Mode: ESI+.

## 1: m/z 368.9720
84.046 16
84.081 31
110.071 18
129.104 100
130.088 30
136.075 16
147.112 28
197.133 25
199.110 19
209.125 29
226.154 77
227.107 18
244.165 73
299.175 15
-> By mass alone: 147.112 C6H15N2O2+, 110.071 C5H8N3+, 84.081 C5H10N+. Possible markers: 110.071 (histidine immonium), 84.081 (lysine or pipecolate immonium). It comes off at 2.6 min.

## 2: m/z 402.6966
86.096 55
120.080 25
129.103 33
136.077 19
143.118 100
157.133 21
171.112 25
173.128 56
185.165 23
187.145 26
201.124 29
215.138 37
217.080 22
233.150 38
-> By mass alone: 157.133 C8H17N2O+, 143.118 C7H15N2O+, 120.080 C8H10N+, 86.096 C5H12N+. Possible markers: 120.080 (phenylalanine immonium), 86.096 (leucine or isoleucine immonium). It comes off at 3.3 min.

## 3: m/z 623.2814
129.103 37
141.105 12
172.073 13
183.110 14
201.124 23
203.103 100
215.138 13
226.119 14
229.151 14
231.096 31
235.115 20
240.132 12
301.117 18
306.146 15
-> Not annotated. It comes off at 3.0 min.

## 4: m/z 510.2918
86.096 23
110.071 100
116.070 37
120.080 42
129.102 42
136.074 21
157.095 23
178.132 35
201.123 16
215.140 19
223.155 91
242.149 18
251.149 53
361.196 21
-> By mass alone: 120.080 C8H10N+, 110.071 C5H8N3+, 86.096 C5H12N+. Possible markers: 120.080 (phenylalanine immonium), 110.071 (histidine immonium), 86.096 (leucine or isoleucine immonium). It comes off at 3.2 min.

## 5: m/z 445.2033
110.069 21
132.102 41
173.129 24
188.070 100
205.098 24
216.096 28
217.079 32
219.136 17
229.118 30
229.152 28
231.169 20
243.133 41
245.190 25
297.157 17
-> By mass alone: 132.102 C6H14NO2+. It comes off at 2.7 min.

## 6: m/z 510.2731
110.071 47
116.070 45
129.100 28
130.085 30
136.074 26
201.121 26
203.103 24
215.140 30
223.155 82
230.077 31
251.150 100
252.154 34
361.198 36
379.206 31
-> By mass alone: 116.070 C5H10NO2+, 110.071 C5H8N3+. Possible markers: 110.071 (histidine immonium). It comes off at 3.1 min.

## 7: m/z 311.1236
84.044 10 C4H6NO+
84.080 20 C5H10N+
103.056 10
110.071 71
120.080 100 C8H10N+
123.046 8
129.102 18 C6H13N2O+
136.074 29
137.078 10
156.074 8
158.096 9 C11H12N+
166.085 8
167.088 13
180.085 8
-> Best ion formula, uncertain: C14H19N2O6+. This spectrum alone may not be enough to confirm it. It comes off at 0.5 min.
Possible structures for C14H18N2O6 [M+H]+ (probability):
0.21 tyrosylglutamic acid, NC(Cc1ccc(O)cc1)C(=O)NC(CCC(=O)O)C(=O)O
0.07 Glutamyltyrosine, NC(CCC(=O)NC(Cc1ccc(O)cc1)C(=O)O)C(=O)O
0.03 alpha-Glutamyl-Tyrosine, NC(CCC(=O)O)C(=O)NC(Cc1ccc(O)cc1)C(=O)O
0.69 not listed

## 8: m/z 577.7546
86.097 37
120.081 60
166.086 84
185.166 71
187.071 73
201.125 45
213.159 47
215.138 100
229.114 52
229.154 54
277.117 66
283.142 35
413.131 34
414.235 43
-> By mass alone: 166.086 C9H12NO2+, 120.081 C8H10N+. Possible markers: 120.081 (phenylalanine immonium). It comes off at 3.4 min.

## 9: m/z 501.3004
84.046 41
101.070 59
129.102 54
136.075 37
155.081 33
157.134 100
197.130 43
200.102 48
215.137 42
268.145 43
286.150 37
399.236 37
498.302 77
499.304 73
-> By mass alone: 157.134 C8H17N2O+, 155.081 C7H11N2O2+, 129.102 C6H13N2O+, 101.070 C4H9N2O+. It comes off at 3.1 min.

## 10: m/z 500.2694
84.081 19 C5H10N+
110.072 19 C5H8N3+
129.066 13 C5H9N2O2+
129.103 100
132.099 11
195.111 14
197.128 23 C10H17N2O2+
222.122 17
240.133 52 C11H18N3O3+
243.132 20 C9H17N5O3+•
286.140 19 C12H20N3O5+
351.166 18 C16H23N4O5+
369.173 28
500.266 16 C22H38N5O8+ (precursor)
-> Best ion formula, uncertain: C22H38N5O8+. This scan alone may not settle the call. It comes off at 2.9 min.

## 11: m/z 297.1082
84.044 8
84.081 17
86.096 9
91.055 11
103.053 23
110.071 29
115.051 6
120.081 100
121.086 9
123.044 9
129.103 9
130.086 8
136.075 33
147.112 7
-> By mass alone: 130.086 C6H12NO2+, 123.044 C7H7O2+, 120.081 C8H10N+, 115.051 C4H7N2O2+, 110.071 C5H8N3+, 86.096 C5H12N+, 84.081 C5H10N+, 84.044 C4H6NO+. Possible markers: 120.081 (phenylalanine immonium), 110.071 (histidine immonium), 84.081 (lysine or pipecolate immonium). It comes off at 0.5 min.

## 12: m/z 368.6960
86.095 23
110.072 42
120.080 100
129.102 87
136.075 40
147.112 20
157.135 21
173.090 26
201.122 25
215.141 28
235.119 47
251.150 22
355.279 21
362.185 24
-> By mass alone: 147.112 C6H15N2O2+, 136.075 C8H10NO+, 120.080 C8H10N+. Possible markers: 136.075 (tyrosine immonium), 120.080 (phenylalanine immonium). It comes off at 3.3 min.

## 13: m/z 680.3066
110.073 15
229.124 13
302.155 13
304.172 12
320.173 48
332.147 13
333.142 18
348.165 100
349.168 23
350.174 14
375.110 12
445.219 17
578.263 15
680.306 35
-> Unassigned. It comes off at 2.9 min.

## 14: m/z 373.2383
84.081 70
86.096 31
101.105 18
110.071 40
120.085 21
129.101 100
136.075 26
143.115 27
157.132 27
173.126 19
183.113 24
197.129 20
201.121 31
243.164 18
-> By mass alone: 110.071 C5H8N3+, 86.096 C5H12N+, 84.081 C5H10N+. Possible markers: 110.071 (histidine immonium), 86.096 (leucine or isoleucine immonium), 84.081 (lysine or pipecolate immonium). It comes off at 3.0 min.

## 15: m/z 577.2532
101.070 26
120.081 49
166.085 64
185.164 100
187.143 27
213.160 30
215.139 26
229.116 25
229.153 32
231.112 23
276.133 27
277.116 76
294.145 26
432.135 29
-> By mass alone: 120.081 C8H10N+, 101.070 C4H9N2O+. Possible markers: 120.081 (phenylalanine immonium). It comes off at 3.4 min.

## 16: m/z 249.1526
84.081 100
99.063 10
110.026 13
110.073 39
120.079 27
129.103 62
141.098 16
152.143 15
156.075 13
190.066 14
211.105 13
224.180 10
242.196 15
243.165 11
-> Unknown. It comes off at 3.0 min.

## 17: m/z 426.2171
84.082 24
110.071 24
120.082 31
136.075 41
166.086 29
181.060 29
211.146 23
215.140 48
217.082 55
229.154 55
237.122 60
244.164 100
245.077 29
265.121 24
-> By mass alone: 110.071 C5H8N3+. Possible markers: 110.071 (histidine immonium). It comes off at 3.0 min.

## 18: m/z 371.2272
84.081 44 C5H10N+
86.096 15 C5H12N+
103.056 14
110.070 32 C5H8N3+
112.084 12
120.079 42
129.102 100 C6H13N2O+
130.087 11
141.100 18
155.084 12
183.114 14
188.069 19 C9H8N4O+•
201.124 19
215.140 13
-> Best ion formula, uncertain: C17H31N4O5+. This spectrum alone may not be enough to confirm it. It comes off at 0.6 min.

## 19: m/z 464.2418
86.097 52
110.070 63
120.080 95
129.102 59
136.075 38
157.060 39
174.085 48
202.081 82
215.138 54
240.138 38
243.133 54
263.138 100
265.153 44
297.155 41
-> By mass alone: 157.060 C6H9N2O3+, 129.102 C6H13N2O+, 120.080 C8H10N+, 86.097 C5H12N+. Possible markers: 120.080 (phenylalanine immonium). It comes off at 3.1 min.

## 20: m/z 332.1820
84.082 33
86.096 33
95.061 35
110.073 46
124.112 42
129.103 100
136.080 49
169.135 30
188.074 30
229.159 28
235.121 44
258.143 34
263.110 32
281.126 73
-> Mass differences fit C8H13NO5 to 129.103. By mass alone: 124.112 C8H14N+, 86.096 C5H12N+. Possible markers: 86.096 (leucine or isoleucine immonium). It comes off at 2.9 min.

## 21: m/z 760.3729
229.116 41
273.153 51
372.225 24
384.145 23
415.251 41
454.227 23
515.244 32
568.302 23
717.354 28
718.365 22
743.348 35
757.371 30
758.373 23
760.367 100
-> Mass differences fit NH3 to 743.348, C2H2O to 718.365. It comes off at 3.3 min.

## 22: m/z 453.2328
84.078 12
86.097 24 C5H12N+
102.056 12
120.084 32
129.101 21
136.075 100 C8H10NO+
137.080 19
140.070 11 C7H10NO2+
173.125 31
181.105 13
183.146 11
193.094 13 C5H13N4O4+
209.102 14 C8H17O6+
221.091 13
-> Best ion formula, uncertain: C21H33N4O7+. It comes off at 2.9 min.
Possible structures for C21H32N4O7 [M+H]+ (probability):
0.15 CC(C)CC(NC(=O)C(N)CO)C(=O)NC(Cc1ccc(O)cc1)C(=O)NC(C)C(=O)O
0.85 not listed

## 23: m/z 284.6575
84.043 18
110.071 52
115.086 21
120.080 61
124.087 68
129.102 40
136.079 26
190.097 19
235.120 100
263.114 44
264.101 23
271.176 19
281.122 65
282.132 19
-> Unknown. It comes off at 2.9 min.

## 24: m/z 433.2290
102.055 27 C4H8NO2+
140.073 40
141.102 22 C7H13N2O+
145.098 18
173.091 21
183.149 44 C10H19N2O+
185.092 22 C8H13N2O3+
201.119 18
203.102 100 C8H15N2O4+
211.144 23 C11H19N2O2+
231.097 39 C9H15N2O5+
244.164 81
325.185 40 C14H29O8+
341.182 20 C15H25N4O5+ loss of C3H8O3
-> Best ion formula, uncertain: C18H33N4O8+. It comes off at 2.9 min.

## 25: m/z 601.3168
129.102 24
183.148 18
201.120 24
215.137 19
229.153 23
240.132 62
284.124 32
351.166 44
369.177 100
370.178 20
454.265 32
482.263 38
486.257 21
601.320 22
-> No annotation. It comes off at 2.8 min.

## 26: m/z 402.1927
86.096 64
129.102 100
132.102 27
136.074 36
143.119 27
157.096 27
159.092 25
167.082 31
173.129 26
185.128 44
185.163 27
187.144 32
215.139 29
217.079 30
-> By mass alone: 132.102 C6H14NO2+, 129.102 C6H13N2O+, 86.096 C5H12N+. Possible markers: 86.096 (leucine or isoleucine immonium). It comes off at 3.4 min.

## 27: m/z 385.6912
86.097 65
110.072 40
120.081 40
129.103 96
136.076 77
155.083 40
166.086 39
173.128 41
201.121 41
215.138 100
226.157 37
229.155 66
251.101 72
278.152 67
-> By mass alone: 173.128 C8H17N2O2+, 136.076 C8H10NO+, 120.081 C8H10N+, 86.097 C5H12N+. Possible markers: 136.076 (tyrosine immonium), 120.081 (phenylalanine immonium), 86.097 (leucine or isoleucine immonium). It comes off at 3.3 min.

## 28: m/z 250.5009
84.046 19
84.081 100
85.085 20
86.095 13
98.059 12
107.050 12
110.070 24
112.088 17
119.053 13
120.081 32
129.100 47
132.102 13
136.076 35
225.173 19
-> No annotation. It comes off at 2.9 min.

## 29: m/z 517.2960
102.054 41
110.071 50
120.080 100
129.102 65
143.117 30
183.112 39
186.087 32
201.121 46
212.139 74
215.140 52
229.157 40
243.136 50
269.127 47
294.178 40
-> By mass alone: 129.102 C6H13N2O+, 120.080 C8H10N+, 110.071 C5H8N3+. Possible markers: 120.080 (phenylalanine immonium), 110.071 (histidine immonium). It comes off at 3.0 min.

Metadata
Organism: Homo sapiens
MS platform: maXis
Study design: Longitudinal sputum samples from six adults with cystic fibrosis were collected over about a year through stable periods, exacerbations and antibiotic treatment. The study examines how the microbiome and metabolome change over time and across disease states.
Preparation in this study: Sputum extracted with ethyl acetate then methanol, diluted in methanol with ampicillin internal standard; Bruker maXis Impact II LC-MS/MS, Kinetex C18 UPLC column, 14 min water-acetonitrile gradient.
Extract: ethyl acetate and methanol
Material: sputum
Method: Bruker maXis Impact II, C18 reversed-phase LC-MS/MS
Clinical group: cystic fibrosis
Project: Longitudinal CF Sputum Samples
Repository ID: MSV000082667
